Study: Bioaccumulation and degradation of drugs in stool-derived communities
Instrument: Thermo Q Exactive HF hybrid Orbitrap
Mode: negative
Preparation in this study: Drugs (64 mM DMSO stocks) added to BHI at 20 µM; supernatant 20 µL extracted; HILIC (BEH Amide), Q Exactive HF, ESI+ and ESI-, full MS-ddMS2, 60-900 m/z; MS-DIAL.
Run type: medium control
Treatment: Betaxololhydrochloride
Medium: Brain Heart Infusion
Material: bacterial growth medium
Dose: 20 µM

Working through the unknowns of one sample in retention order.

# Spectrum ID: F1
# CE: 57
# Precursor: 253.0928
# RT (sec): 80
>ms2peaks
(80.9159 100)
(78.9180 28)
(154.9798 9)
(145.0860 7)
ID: Best ion formula, uncertain: C9H17O8-. Much of the strong signal is not assigned to this ion.

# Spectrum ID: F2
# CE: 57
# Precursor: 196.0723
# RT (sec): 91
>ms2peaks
(125.0350 100) <C5H5N2O2- (loss of C3H5NO)>
(80.9644 76)
(137.0350 35) <C6H5N2O2- (loss of C2H5NO)>
(196.0724 26) <C8H10N3O3- precursor>
(160.8411 15)
(109.0396 13) <C5H5N2O- (loss of C3H5NO2)>
(123.0323 11)
(141.1527 11)
(166.9072 10)
ID: Ion C8H10N3O3-, likely [M-H]- of C8H11N3O3; structure open. Confidence 0.90.

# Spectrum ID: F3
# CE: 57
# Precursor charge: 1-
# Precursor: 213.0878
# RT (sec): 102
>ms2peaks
(213.0879 100) <C9H13N2O4- precursor>
(169.0978 84) <C8H13N2O2- (loss of CO2)>
(97.0398 10) <C4H5N2O->
(98.0238 9) <C4H4NO2->
(126.0425 5)
ID: Ion C9H13N2O4-, likely [M-H]- of C9H14N2O4; structure open. Likely class: Carboxylic acids and derivatives. Confidence 0.90.
Possible structures for C9H14N2O4 [M-H]- (probability): Cairomycin A, CC(C)C1NC(=O)C(CC(=O)O)NC1=O, p=0.13; not listed, p=0.87

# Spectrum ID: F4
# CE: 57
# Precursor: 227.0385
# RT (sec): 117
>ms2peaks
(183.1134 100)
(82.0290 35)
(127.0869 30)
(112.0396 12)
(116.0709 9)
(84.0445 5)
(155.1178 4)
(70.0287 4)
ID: Formula: undetermined. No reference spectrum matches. The spectrum may be mixed.

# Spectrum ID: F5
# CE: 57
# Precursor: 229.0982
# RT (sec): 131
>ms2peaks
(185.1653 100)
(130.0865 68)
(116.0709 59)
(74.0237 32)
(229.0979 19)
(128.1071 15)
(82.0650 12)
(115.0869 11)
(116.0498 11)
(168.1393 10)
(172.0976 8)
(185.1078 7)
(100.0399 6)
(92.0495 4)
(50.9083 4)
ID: Composition C13H13N2O2-; not identified further. This scan alone may not settle the call. The spectrum may be mixed.

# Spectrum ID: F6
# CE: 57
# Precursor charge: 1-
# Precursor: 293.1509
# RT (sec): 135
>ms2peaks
(293.1509 100) <C15H21N2O4- precursor>
(130.0865 20) <C6H12NO2->
(107.0492 9) <C7H7O->
(141.1026 5) <C7H13N2O->
(143.1180 2) <C7H15N2O->
(187.1081 2) <C8H15N2O3->
(240.0463 2)
(59.0372 1)
ID: Tentatively H-Tyr-Leu-OH, CC(C)CC(NC(=O)C(N)Cc1ccc(O)cc1)C(=O)O or a related isomer (C15H22N2O4, [M-H]-). Likely class: Carboxylic acids and derivatives. Confidence 0.54.
Possible structures for C15H22N2O4 [M-H]- (probability): H-Tyr-Leu-OH, CC(C)CC(NC(=O)C(N)Cc1ccc(O)cc1)C(=O)O, p=0.54; H-Tyr-Ile-OH, CCC(C)C(NC(=O)C(N)Cc1ccc(O)cc1)C(=O)O, p=0.34; not listed, p=0.12

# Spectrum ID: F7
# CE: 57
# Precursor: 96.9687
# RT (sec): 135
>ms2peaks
(78.9582 100) <CClO2- (loss of H2O)>
(96.9687 12) <CH2ClO3- precursor>
ID: Best ion formula, uncertain: CH2ClO3-. This scan alone may not settle the call. Confidence 0.81.

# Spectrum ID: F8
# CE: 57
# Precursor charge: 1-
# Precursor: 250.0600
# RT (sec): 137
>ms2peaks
(164.0712 100)
(184.0715 60) <C7H10N3O3- (loss of CH3ClO)>
(214.0825 52) <C8H12N3O4- (loss of HCl)>
ID: Ion C8H13ClN3O4-, likely [M+Cl]- of C8H13N3O4; structure open. This ion alone may not settle the call. Confidence 0.82.

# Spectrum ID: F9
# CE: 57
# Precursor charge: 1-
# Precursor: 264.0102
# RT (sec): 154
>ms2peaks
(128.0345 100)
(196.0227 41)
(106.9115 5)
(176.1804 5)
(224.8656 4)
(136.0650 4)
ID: Formula candidates: C8H11NO5PS- 0.54. Top candidate: [M-H]- of C8H12NO5PS. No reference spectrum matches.

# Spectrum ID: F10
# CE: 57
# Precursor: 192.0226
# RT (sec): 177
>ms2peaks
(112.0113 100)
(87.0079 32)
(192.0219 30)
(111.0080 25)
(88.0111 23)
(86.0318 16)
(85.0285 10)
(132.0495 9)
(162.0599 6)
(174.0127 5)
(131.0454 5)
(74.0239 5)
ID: Composition C6H7O7-; not identified further. The selected precursor is its M+1 isotope peak.

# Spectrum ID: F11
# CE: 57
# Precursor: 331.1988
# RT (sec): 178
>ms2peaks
(331.1990 100) <C14H27N4O5- precursor>
(116.0708 32) <C5H10NO2->
(200.1764 25) <C10H22N3O->
(301.1873 20) <C13H25N4O4- (loss of CH2O)>
(313.1139 20)
(257.1985 11)
(296.0892 11)
(145.0981 8) <C6H13N2O2->
(128.1057 7)
(255.9970 7)
ID: Best ion formula, uncertain: C14H27N4O5-. Confidence 0.68.

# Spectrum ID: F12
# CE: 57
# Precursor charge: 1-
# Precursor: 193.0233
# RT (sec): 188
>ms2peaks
(111.0079 100) <C5H3O3- (loss of CH3N2NaO)>
(113.0124 66)
(87.0079 51) <C3H3O3->
(193.0233 43) <C6H6N2NaO4- precursor>
(85.0288 37) <C4H5O2->
(89.0120 35) <C3H2N2Na->
(164.1980 20)
ID: Ion C6H6N2NaO4-, likely [M+Na-2H]- of C6H8N2O4; structure open. Likely class: Carboxylic acids and derivatives. This ion alone may not settle the call. Confidence 0.87.
